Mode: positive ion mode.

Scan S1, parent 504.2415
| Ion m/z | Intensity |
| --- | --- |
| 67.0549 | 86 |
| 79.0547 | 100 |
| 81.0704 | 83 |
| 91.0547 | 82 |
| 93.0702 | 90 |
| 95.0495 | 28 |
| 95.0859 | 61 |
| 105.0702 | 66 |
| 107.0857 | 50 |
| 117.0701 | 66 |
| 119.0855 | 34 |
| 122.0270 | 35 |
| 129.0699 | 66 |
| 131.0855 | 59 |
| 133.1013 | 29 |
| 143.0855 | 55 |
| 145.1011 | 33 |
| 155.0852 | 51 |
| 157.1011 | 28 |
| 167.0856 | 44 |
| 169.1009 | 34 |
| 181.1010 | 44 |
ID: Best ion formula, uncertain: C27H38NO6S+. Eluted at 3.1 min.
Annotated peaks: 67.0549: C5H7+ | 79.0547: C6H7+ | 81.0704: C6H9+ | 91.0547: C7H7+ | 93.0702: C7H9+ | 95.0495: C6H7O+ | 95.0859: C7H11+ | 105.0702: C8H9+ | 107.0857: C8H11+ | 117.0701: C9H9+ | 119.0855: C9H11+ | 122.0270: C3H8NO2S+ | 129.0699: C10H9+ | 131.0855: C10H11+ | 133.1013: C10H13+ | 143.0855: C11H11+ | 145.1011: C11H13+ | 155.0852: C12H11+ | 157.1011: C12H13+ | 167.0856: C13H11+ | 169.1009: C13H13+ | 181.1010: C14H13+

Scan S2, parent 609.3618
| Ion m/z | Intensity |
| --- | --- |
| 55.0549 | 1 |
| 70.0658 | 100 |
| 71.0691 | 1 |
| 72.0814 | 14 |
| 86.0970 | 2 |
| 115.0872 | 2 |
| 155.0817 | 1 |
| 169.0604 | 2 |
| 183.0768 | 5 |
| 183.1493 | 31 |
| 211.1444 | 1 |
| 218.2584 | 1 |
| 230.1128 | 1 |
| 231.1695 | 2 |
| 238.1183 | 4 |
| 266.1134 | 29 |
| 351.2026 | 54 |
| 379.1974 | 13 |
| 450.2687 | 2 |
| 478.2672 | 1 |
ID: Likely formula C29H48N6O8 ([M+H]+, ion C29H49N6O8+). Eluted at 3.2 min.
Annotated peaks: 70.0658: C4H8N+ | 72.0814: C4H10N+ | 183.0768: C8H11N2O3+ | 183.1493: C10H19N2O+ | 266.1134: C12H16N3O4+ | 379.1974: C18H27N4O5+

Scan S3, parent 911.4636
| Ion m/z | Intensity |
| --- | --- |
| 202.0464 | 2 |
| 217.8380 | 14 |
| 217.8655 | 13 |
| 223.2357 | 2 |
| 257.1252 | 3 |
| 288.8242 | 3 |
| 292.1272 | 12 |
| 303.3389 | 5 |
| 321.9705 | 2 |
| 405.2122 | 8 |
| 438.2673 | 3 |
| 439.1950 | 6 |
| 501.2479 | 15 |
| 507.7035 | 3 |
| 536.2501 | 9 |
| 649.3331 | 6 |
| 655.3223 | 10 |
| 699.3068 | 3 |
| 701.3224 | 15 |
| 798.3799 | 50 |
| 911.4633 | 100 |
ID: Tentatively CCC(C)C(NC(=O)C1CCCN1C(=O)CNC(=O)C1CCCN1C(=O)C(Cc1ccccc1)NC(=O)C1CCCN1C(=O)C(Cc1ccc(O)cc1)NC(=O)C(N)C(C)C)C(=O)O or a related isomer (C46H64N8O10, [M+Na]+). Class: Carboxylic acids and derivatives. Eluted at 3.2 min.
Annotated peaks: 202.0464: C6H8N3O5+ | 292.1272: C12H19N3NaO4+ | 798.3799: C40H53N7NaO9+ (C6H11NO lost) | 911.4633: C46H64N8NaO10+ precursor
Ranked candidates for C46H64N8O10 [M+Na]+: CCC(C)C(NC(=O)C1CCCN1C(=O)CNC(=O)C1CCCN1C(=O)C(Cc1ccccc1)NC(=O)C1CCCN1C(=O)C(Cc1ccc(O)cc1)NC(=O)C(N)C(C)C)C(=O)O, p=54% | other, p=46%

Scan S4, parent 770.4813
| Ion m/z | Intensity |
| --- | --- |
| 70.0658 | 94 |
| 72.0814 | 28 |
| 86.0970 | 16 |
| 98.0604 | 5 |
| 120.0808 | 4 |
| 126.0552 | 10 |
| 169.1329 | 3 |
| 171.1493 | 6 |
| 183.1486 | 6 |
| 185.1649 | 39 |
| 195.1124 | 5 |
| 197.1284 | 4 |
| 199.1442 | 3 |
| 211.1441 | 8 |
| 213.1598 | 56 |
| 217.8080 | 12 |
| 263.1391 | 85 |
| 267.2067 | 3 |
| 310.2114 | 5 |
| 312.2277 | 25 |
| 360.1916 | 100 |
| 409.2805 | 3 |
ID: Best ion formula, uncertain: C40H64N7O8+. This scan alone may not settle the call. Eluted at 3.2 min.
Annotated peaks: 70.0658: C4H8N+ | 72.0814: C4H10N+ | 86.0970: C5H12N+ | 98.0604: C5H8NO+ | 126.0552: C6H8NO2+ | 171.1493: C9H19N2O+ | 183.1486: C10H19N2O+ | 185.1649: C10H21N2O+ | 195.1124: C10H15N2O2+ | 211.1441: C11H19N2O2+ | 213.1598: C11H21N2O2+ | 263.1391: C14H19N2O3+ | 360.1916: C19H26N3O4+

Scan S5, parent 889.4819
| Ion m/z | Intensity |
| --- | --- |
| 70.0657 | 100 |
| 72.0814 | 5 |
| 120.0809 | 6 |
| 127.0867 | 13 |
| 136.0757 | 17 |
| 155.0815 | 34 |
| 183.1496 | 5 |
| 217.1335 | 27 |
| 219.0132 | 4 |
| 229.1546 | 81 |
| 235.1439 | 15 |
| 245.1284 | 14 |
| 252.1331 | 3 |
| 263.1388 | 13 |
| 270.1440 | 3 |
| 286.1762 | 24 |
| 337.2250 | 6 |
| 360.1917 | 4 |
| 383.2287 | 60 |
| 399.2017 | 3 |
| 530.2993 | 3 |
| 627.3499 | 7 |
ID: Tentatively CCC(C)C(NC(=O)C1CCCN1C(=O)CNC(=O)C1CCCN1C(=O)C(Cc1ccccc1)NC(=O)C1CCCN1C(=O)C(Cc1ccc(O)cc1)NC(=O)C(N)C(C)C)C(=O)O or a related isomer (C46H64N8O10, [M+H]+). Class: Carboxylic acids and derivatives. Eluted at 3.2 min.
Annotated peaks: 70.0657: C4H8N+ | 72.0814: C4H10N+ | 120.0809: C8H10N+ | 127.0867: C6H11N2O+ | 136.0757: C8H10NO+ | 155.0815: C7H11N2O2+ | 183.1496: C10H19N2O+ | 217.1335: C13H17N2O+ | 219.0132: C7H7O8+ | 229.1546: C11H21N2O3+ | 235.1439: C13H19N2O2+ | 245.1284: C14H17N2O2+ | 263.1388: C14H19N2O3+ | 286.1762: C13H24N3O4+ | 360.1917: C19H26N3O4+
Ranked candidates for C46H64N8O10 [M+H]+: CCC(C)C(NC(=O)C1CCCN1C(=O)CNC(=O)C1CCCN1C(=O)C(Cc1ccccc1)NC(=O)C1CCCN1C(=O)C(Cc1ccc(O)cc1)NC(=O)C(N)C(C)C)C(=O)O, p=23% | CCC(C)C(NC(=O)C1CCCN1C(=O)CNC(=O)C1CCCN1C(=O)C(Cc1ccccc1)NC(=O)C1CCCN1C(=O)C(NC(=O)C(N)Cc1ccc(O)cc1)C(C)C)C(=O)O (in silico), p=3% | other, p=74%

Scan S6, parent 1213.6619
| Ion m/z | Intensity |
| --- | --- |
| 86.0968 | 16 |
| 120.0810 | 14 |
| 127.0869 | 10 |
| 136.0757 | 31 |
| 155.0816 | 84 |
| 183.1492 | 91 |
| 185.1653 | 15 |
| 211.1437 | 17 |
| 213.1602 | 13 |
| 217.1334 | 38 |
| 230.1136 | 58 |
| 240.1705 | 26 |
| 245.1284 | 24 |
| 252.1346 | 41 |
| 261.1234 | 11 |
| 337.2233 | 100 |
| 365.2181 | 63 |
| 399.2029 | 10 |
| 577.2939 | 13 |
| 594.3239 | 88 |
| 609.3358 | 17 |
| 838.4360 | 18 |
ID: Tentatively CCC(C)C(NC(=O)C1CCCN1C(=O)CNC(=O)C1CCCN1C(=O)C(Cc1ccccc1)NC(=O)C1CCCN1C(=O)C(Cc1ccc(O)cc1)NC(=O)C(NC(=O)C(N)CC(C)C)C(C)C)C(=O)N1CCCC1C(=O)NC(CC(N)=O)C(=O)O or a related isomer (C61H88N12O14, [M+H]+). Eluted at 3.2 min.
Annotated peaks: 86.0968: C5H12N+ | 120.0810: C8H10N+ | 127.0869: C6H11N2O+ | 136.0757: C8H10NO+ | 155.0816: C7H11N2O2+ | 183.1492: C10H19N2O+ | 185.1653: C10H21N2O+ | 211.1437: C11H19N2O2+ | 213.1602: C11H21N2O2+ | 217.1334: C13H17N2O+ | 230.1136: C9H16N3O4+ | 240.1705: C12H22N3O2+ | 245.1284: C14H17N2O2+ | 252.1346: C12H18N3O3+ | 261.1234: C14H17N2O3+
Ranked candidates for C61H88N12O14 [M+H]+: CCC(C)C(NC(=O)C1CCCN1C(=O)CNC(=O)C1CCCN1C(=O)C(Cc1ccccc1)NC(=O)C1CCCN1C(=O)C(Cc1ccc(O)cc1)NC(=O)C(NC(=O)C(N)CC(C)C)C(C)C)C(=O)N1CCCC1C(=O)NC(CC(N)=O)C(=O)O, p=29% | other, p=71%

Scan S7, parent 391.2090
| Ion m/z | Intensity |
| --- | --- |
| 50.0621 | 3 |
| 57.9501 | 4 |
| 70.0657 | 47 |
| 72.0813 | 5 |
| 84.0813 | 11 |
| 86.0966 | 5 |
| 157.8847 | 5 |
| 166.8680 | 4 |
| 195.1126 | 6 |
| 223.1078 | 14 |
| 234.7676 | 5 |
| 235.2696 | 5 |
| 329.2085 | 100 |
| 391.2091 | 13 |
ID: Small ions: 84.0813 C5H10N+, 72.0813 C4H10N+, 70.0657 C4H8N+. Eluted at 3.2 min.

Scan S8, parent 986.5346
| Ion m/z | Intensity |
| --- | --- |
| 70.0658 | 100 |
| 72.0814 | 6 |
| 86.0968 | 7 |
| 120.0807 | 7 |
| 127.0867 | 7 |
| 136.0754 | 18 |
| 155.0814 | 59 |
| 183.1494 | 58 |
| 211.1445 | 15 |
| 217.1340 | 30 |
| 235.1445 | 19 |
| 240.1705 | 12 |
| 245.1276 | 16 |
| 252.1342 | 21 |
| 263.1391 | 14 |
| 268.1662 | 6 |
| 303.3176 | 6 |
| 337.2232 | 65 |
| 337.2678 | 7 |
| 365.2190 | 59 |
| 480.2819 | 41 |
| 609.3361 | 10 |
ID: Tentatively CCC(C)C(NC(=O)C1CCCN1C(=O)CNC(=O)C1CCCN1C(=O)C(Cc1ccccc1)NC(=O)C1CCCN1C(=O)C(Cc1ccc(O)cc1)NC(=O)C(N)C(C)C)C(=O)N1CCCC1C(=O)O or a related isomer (C51H71N9O11, [M+H]+). Eluted at 3.3 min.
Annotated peaks: 70.0658: C4H8N+ | 72.0814: C4H10N+ | 86.0968: C5H12N+ | 120.0807: C8H10N+ | 127.0867: C6H11N2O+ | 136.0754: C8H10NO+ | 155.0814: C7H11N2O2+ | 183.1494: C10H19N2O+ | 211.1445: C11H19N2O2+ | 217.1340: C13H17N2O+ | 235.1445: C13H19N2O2+ | 240.1705: C12H22N3O2+ | 245.1276: C12H15N5O+• | 252.1342: C12H18N3O3+ | 263.1391: C14H19N2O3+ | 268.1662: C13H22N3O3+ | 337.2678: C12H33N8O3+
Ranked candidates for C51H71N9O11 [M+H]+: CCC(C)C(NC(=O)C1CCCN1C(=O)CNC(=O)C1CCCN1C(=O)C(Cc1ccccc1)NC(=O)C1CCCN1C(=O)C(Cc1ccc(O)cc1)NC(=O)C(N)C(C)C)C(=O)N1CCCC1C(=O)O, p=35% | other, p=65%

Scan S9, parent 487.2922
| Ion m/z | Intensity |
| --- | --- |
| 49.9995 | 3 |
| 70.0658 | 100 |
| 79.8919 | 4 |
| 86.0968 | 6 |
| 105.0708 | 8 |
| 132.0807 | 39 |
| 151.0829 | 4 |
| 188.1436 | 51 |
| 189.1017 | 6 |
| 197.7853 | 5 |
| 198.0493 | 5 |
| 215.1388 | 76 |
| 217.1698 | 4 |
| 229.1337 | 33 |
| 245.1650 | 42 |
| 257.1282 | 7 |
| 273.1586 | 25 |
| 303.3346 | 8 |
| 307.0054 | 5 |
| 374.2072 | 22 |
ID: Small ions: 132.0807 C9H10N+, 86.0968 C5H12N+, 70.0658 C4H8N+. Eluted at 3.3 min.

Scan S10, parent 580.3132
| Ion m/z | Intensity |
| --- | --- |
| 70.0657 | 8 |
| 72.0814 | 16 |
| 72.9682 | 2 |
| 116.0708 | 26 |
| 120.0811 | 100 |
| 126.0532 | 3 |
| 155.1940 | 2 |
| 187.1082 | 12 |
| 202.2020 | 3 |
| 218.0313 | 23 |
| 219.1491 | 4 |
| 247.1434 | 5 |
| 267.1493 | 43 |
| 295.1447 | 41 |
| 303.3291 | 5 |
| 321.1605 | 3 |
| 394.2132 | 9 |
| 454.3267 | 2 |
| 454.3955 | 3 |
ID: [M+H]+ of C31H41N5O6; probably CC(NC(=O)C(NC(=O)C(Cc1ccccc1)NC(=O)C(N)Cc1ccccc1)C(C)C)C(=O)N1CCCC1C(=O)O or a near isomer. Class: Polypeptides. Eluted at 3.4 min.
Annotated peaks: 70.0657: C4H8N+ | 72.0814: C4H10N+ | 116.0708: C5H10NO2+ | 120.0811: C8H10N+ | 187.1082: C8H15N2O3+ | 267.1493: C17H19N2O+ | 295.1447: C18H19N2O2+ | 394.2132: C23H28N3O3+ (C8H14N2O3 lost)
Ranked candidates for C31H41N5O6 [M+H]+: CC(NC(=O)C(NC(=O)C(Cc1ccccc1)NC(=O)C(N)Cc1ccccc1)C(C)C)C(=O)N1CCCC1C(=O)O, p=74% | other, p=26%

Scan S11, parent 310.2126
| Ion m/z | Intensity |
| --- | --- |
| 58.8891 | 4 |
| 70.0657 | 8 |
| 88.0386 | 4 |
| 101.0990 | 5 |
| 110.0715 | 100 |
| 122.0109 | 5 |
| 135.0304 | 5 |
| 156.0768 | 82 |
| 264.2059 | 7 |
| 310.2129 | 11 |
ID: Tentatively C10:0 N-Acyl Histidine, CCCCCCCCCC(=O)NC(Cc1cnc[nH]1)C(=O)O (C16H27N3O3, [M+H]+). Class: Carboxylic acids and derivatives. Eluted at 3.4 min.
Annotated peaks: 70.0657: C4H8N+ | 88.0386: C3H6NO2+ | 110.0715: C5H8N3+ | 156.0768: C6H10N3O2+ (C10H18O lost) | 310.2129: C16H28N3O3+ precursor
Ranked candidates for C16H27N3O3 [M+H]+: C10:0 N-Acyl Histidine, CCCCCCCCCC(=O)NC(Cc1cnc[nH]1)C(=O)O, p=60% | other, p=40%

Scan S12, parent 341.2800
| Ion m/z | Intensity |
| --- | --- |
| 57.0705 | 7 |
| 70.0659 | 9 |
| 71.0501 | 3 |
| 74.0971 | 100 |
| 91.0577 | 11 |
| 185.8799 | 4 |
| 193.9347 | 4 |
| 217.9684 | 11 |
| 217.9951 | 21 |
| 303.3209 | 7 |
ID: Best ion formula, uncertain: C19H37N2O3+. This scan alone may not settle the call. Eluted at 3.5 min.
Annotated peaks: 57.0705: C4H9+ | 70.0659: C4H8N+ | 74.0971: C4H12N+

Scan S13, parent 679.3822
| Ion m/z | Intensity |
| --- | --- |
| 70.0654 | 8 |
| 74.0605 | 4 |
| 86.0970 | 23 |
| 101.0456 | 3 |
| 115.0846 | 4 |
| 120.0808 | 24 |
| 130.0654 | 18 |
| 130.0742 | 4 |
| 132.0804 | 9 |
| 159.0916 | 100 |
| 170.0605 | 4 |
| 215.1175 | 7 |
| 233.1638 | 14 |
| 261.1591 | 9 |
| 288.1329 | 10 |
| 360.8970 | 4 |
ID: Best ion formula, uncertain: C36H51N6O7+. Eluted at 3.6 min.
Annotated peaks: 70.0654: C4H8N+ | 74.0605: C3H8NO+ | 86.0970: C5H12N+ | 120.0808: C8H10N+ | 130.0654: C9H8N+ | 132.0804: C9H10N+ | 159.0916: C10H11N2+ | 215.1175: C13H15N2O+ | 233.1638: C12H19N5+•

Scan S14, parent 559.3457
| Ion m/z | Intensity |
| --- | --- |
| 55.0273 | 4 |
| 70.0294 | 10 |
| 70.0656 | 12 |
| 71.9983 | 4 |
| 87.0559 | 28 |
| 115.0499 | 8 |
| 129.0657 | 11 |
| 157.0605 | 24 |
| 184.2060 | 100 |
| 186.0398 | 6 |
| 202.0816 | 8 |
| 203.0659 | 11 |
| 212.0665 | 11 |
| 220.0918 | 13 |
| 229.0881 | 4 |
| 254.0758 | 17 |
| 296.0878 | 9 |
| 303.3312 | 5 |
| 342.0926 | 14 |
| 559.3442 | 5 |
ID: Small ions: 157.0605 C6H9N2O3+, 129.0657 C5H9N2O2+, 115.0499 C4H7N2O2+, 87.0559 C3H7N2O+, 70.0656 C4H8N+. Eluted at 3.7 min.

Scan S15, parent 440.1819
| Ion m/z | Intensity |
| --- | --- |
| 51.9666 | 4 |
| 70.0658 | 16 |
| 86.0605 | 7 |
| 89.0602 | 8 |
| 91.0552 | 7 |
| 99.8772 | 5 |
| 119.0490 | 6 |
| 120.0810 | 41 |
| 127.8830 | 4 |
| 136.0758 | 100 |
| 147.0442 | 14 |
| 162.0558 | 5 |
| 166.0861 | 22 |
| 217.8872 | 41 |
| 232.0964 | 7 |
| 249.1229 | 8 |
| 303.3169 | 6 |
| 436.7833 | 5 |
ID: Small ions: 136.0758 C8H10NO+, 120.0810 C8H10N+, 89.0602 C4H9O2+, 86.0605 C4H8NO+. Eluted at 3.7 min.

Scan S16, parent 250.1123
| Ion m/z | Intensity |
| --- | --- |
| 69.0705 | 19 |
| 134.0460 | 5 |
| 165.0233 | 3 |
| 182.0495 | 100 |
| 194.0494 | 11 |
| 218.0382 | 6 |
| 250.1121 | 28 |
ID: Tentatively N-(3-methylbut-2-enyl)-2-methylsulfanyl-7H-purin-6-amine, CSc1nc(NCC=C(C)C)c2[nH]cnc2n1 (C11H15N5S, [M+H]+). Eluted at 3.7 min.
Annotated peaks: 69.0705: C5H9+ (C6H7N5S lost) | 134.0460: C5H4N5+ (C6H12S lost) | 182.0495: C6H8N5S+ (C5H8 lost) | 194.0494: C7H8N5S+ (C4H8 lost) | 250.1121: C11H16N5S+ precursor
Ranked candidates for C11H15N5S [M+H]+: N-(3-methylbut-2-enyl)-2-methylsulfanyl-7H-purin-6-amine, CSc1nc(NCC=C(C)C)c2[nH]cnc2n1, p=62% | other, p=38%

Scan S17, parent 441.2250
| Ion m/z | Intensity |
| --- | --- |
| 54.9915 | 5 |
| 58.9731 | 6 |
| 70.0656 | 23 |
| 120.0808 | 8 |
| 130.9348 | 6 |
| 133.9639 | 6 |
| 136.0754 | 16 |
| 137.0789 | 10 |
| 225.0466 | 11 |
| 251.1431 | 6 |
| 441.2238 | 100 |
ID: Small ions: 120.0808 C8H10N+, 70.0656 C4H8N+. Eluted at 3.7 min.

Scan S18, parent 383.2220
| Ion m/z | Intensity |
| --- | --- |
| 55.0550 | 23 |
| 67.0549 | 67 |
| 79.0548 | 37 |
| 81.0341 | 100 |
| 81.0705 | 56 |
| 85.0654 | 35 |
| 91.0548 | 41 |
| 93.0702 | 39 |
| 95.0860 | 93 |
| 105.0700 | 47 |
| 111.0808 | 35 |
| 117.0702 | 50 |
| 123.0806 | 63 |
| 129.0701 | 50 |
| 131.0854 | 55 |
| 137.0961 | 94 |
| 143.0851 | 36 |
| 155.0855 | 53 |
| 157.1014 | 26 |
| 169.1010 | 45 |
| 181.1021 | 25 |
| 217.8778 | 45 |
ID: Small ions: 169.1010 C13H13+, 157.1014 C12H13+, 155.0855 C12H11+, 137.0961 C9H13O+, 131.0854 C10H11+, 129.0701 C10H9+, 123.0806 C8H11O+, 117.0702 C9H9+, 111.0808 C7H11O+, 105.0700 C8H9+, 95.0860 C7H11+, 93.0702 C7H9+, 91.0548 C7H7+, 85.0654 C5H9O+, 81.0705 C6H9+, 81.0341 C5H5O+, 79.0548 C6H7+, 67.0549 C5H7+. Eluted at 3.8 min.

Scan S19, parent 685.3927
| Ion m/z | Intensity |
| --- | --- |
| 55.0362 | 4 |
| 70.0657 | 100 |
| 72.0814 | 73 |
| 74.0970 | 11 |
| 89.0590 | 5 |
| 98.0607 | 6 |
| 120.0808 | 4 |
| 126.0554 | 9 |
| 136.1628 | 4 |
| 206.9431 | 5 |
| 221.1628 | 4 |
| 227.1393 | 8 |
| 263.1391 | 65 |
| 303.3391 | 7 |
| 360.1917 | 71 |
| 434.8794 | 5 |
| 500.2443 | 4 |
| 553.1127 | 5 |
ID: Small ions: 126.0554 C6H8NO2+, 98.0607 C5H8NO+, 74.0970 C4H12N+, 72.0814 C4H10N+, 70.0657 C4H8N+. Eluted at 3.8 min.

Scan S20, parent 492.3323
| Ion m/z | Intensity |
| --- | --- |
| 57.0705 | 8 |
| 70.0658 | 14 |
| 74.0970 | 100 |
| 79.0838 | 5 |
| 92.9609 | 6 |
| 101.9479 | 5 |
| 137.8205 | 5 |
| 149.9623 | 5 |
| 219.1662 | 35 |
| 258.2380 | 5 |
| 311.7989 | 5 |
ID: Small ions: 74.0970 C4H12N+, 70.0658 C4H8N+, 57.0705 C4H9+. Eluted at 3.8 min.

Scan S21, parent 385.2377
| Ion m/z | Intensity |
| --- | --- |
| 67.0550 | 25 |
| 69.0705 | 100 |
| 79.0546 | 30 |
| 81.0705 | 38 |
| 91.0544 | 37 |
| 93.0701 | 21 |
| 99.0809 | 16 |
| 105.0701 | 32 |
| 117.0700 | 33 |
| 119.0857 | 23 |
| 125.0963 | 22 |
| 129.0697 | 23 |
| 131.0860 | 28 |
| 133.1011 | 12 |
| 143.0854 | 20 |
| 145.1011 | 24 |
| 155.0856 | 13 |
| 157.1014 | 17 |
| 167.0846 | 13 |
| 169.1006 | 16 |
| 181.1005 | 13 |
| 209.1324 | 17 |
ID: Small ions: 157.1014 C12H13+, 155.0856 C12H11+, 145.1011 C11H13+, 143.0854 C11H11+, 133.1011 C10H13+, 131.0860 C10H11+, 129.0697 C10H9+, 125.0963 C8H13O+, 119.0857 C9H11+, 117.0700 C9H9+, 105.0701 C8H9+, 99.0809 C6H11O+, 93.0701 C7H9+, 91.0544 C7H7+, 81.0705 C6H9+, 79.0546 C6H7+, 69.0705 C5H9+. Eluted at 3.8 min.

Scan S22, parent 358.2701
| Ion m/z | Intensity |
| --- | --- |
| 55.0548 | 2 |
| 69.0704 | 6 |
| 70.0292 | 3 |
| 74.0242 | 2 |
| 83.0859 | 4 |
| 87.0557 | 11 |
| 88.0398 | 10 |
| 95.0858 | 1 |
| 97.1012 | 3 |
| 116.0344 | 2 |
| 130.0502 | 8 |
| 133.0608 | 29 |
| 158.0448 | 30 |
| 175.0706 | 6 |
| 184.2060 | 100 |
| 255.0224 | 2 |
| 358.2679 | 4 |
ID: Small ions: 130.0502 C5H8NO3+, 88.0398 C3H6NO2+, 87.0557 C3H7N2O+, 69.0704 C5H9+. Eluted at 3.8 min.

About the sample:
Listed for the study as a whole: Botrytis cinerea, Bacillus subtilis
Mass spectrometer: Q Exactive HF
Preparation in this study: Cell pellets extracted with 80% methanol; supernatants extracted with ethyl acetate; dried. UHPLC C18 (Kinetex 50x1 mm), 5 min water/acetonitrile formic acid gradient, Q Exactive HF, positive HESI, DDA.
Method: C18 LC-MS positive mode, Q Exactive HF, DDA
Project: Botrytis-Bacillus - Interaction
